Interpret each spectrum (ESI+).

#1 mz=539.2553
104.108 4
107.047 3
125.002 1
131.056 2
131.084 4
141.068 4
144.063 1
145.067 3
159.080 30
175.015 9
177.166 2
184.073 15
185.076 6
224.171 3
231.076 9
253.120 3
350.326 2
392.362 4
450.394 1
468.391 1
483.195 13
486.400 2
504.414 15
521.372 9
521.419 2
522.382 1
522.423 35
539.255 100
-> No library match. No confident formula. Mass differences fit C4H8 to 483.195. Small ions: 104.108 C5H14NO+. Elutes at 174 s.

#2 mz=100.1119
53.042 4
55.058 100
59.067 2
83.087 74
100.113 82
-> Ion formula C6H14N+; adduct and structure open. This scan alone may not settle the call. Elutes at 175 s.

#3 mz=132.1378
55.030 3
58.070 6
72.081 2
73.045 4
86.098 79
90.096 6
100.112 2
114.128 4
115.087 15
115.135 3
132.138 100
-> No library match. No confident formula. Small ions: 114.128 C7H16N+. Elutes at 175 s.

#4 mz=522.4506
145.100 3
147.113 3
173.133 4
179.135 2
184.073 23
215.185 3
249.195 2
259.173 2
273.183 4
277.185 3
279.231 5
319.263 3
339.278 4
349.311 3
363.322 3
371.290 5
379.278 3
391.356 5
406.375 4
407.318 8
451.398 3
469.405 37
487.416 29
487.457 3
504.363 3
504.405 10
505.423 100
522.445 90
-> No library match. Tentative formulas, best first: C32H60NO4+ 0.90. The first would be C32H56O4 as [M+NH4]+. Under C32H60NO4+: peaks explained: 505.423 C32H57O4+, 487.416 C32H55O3+, 469.405 C32H53O2+, 407.318 C25H43O4+, 391.356 C26H47O2+, 279.231 C18H31O2+. Mass differences fit NH3 to 505.423. Elutes at 176 s.

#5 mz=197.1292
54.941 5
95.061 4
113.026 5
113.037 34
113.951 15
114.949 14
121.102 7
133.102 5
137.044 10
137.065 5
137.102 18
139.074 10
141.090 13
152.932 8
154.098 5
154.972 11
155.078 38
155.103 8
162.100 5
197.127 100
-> Ion formula probably C10H17N2O2+. This scan alone may not settle the call. Elutes at 177 s.

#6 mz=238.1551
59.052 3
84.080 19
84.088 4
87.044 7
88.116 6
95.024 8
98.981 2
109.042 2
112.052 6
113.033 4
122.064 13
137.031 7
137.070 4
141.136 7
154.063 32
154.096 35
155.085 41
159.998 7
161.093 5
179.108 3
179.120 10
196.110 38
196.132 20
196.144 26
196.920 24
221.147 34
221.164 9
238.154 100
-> Ion formula probably C12H20N3O2+. This ion alone may not settle the call. Elutes at 178 s.

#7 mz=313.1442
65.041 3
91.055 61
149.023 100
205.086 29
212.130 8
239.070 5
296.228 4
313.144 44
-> [M+H]+ of C19H20O4; probably Benzyl butyl phthalate, CCCCOC(=O)c1ccccc1C(=O)OCc1ccccc1 or a near isomer. Class: Benzene and substituted derivatives. Confidence 0.81. Elutes at 178 s.
Possible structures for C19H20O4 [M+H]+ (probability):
0.45 Benzyl butyl phthalate, CCCCOC(=O)c1ccccc1C(=O)OCc1ccccc1
0.55 other
Assigned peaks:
m/z 313.144 C19H21O4+ (precursor)
m/z 239.070 C15H11O3+ (loss of C4H10O)
m/z 205.086 C12H13O3+
m/z 149.023 C8H5O3+
m/z 91.055 C7H7+

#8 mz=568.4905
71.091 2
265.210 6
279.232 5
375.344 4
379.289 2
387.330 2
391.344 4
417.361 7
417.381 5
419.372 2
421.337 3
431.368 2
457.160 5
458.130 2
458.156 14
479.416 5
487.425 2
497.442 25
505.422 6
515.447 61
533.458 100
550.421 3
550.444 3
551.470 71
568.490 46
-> Ion formula probably C34H66NO5+. Confidence 0.58. Elutes at 179 s.
Assigned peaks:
m/z 568.490 C34H66NO5+ (precursor)
m/z 551.470 C34H63O5+ (loss of NH3)
m/z 533.458 C34H61O4+ (loss of H2O + NH3)
m/z 515.447 C34H59O3+ (loss of 2 H2O + NH3)
m/z 279.232 C18H31O2+

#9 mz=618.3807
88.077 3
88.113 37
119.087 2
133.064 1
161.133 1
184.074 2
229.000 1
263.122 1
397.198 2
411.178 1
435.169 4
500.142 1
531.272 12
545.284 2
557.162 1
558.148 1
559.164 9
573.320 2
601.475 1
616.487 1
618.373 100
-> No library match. No confident formula. Small ions: 88.113 C5H14N+, 88.077 C4H10NO+. Elutes at 181 s.

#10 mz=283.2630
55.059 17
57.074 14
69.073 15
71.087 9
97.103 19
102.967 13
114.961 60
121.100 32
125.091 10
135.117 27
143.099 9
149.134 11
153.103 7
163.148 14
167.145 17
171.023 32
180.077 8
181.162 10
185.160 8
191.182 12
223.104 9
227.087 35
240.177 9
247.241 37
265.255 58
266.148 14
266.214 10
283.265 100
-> Ion formula C18H35O2+; adduct and structure open. Elutes at 182 s.

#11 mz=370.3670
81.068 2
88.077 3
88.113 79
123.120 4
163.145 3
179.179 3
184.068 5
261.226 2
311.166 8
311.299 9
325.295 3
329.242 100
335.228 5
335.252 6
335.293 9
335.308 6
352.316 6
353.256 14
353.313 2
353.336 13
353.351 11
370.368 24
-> Ion formula C23H48NO2+; adduct and structure open. This scan alone may not settle the call. Elutes at 183 s.

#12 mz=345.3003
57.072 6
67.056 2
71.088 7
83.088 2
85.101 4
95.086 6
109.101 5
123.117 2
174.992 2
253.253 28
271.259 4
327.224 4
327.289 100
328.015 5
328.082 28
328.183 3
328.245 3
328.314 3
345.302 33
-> C20H41O4+; most likely C20H40O4 as [M+H]+. No structure assigned. This scan alone may not settle the call. Confidence 0.77. Elutes at 186 s.
Assigned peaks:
m/z 345.302 C20H41O4+ (precursor)
m/z 327.289 C20H39O3+ (loss of H2O)
m/z 253.253 C17H33O+ (loss of C3H8O3)
m/z 109.101 C8H13+
m/z 95.086 C7H11+
m/z 85.101 C6H13+

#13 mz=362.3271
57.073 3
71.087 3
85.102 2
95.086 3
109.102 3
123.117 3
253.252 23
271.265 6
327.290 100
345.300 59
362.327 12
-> Probably MG 17:0, C20H40O4, as [M+NH4]+. Confidence 0.83. Elutes at 186 s.
Assigned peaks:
m/z 362.327 C20H44NO4+ (precursor)
m/z 345.300 C20H41O4+ (loss of NH3)
m/z 327.290 C20H39O3+ (loss of H2O + NH3)
m/z 253.252 C17H33O+

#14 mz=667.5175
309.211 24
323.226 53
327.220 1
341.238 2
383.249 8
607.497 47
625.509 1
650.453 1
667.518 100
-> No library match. Tentative formulas, best first: C36H77O6P2+ 0.33. Mass differences fit C2H4O2 to 607.497. Elutes at 187 s.

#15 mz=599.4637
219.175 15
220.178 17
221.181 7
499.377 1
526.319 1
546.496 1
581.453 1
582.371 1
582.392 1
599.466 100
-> Ion formula probably C36H64NaO5+. This ion alone may not settle the call. Elutes at 189 s.

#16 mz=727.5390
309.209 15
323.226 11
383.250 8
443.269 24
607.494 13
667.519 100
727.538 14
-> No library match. Tentative formulas, best first: C40H76N2O7P+ 0.26; C38H81O8P2+ 0.17. Mass differences fit C2H4O2 to 667.519. Elutes at 190 s.

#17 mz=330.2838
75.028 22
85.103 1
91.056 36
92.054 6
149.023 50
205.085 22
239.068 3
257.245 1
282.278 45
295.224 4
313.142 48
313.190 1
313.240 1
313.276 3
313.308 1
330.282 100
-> C19H40NOS+; most likely C19H39NOS as [M+H]+. No structure assigned. Elutes at 190 s.

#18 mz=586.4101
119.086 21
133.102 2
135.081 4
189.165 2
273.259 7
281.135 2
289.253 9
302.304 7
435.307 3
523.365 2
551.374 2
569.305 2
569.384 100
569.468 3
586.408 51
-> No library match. No confident formula. Mass differences fit NH3 to 569.384. Small ions: 119.086 C9H11+. Elutes at 191 s.

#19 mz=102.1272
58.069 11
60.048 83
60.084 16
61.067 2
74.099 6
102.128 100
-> Ion formula probably C6H16N+. Elutes at 196 s.

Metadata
Species: Homo sapiens
Clinical group: control (non-SIDS death)
Material: postmortem serum
Method: positive mode
Dataset: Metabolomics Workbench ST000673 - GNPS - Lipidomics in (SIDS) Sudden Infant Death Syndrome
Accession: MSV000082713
